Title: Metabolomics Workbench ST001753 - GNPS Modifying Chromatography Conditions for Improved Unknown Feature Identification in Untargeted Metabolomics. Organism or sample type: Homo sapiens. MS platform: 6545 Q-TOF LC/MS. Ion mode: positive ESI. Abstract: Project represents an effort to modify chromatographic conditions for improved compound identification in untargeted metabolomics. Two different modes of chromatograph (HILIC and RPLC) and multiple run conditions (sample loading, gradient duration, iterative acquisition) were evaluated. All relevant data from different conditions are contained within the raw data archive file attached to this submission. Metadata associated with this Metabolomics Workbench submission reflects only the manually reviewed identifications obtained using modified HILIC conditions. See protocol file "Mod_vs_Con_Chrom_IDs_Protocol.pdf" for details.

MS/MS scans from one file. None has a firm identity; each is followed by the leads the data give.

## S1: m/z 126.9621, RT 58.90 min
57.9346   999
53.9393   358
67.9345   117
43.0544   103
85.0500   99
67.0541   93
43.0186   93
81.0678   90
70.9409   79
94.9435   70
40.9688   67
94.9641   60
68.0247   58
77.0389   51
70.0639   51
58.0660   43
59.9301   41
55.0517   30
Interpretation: Likely inorganic or metal-containing ion.

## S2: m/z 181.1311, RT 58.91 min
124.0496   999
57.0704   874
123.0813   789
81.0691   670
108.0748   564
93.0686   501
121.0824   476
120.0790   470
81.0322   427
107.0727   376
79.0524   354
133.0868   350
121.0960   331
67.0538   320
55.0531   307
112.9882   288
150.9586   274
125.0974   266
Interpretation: Fragments with one fitting formula: 57.0704 C4H9+, 55.0531 C4H7+. Formula: undetermined. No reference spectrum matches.

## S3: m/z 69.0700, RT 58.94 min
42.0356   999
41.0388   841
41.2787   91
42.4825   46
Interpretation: Tentative composition C5H9+. This scan alone may not settle the call.
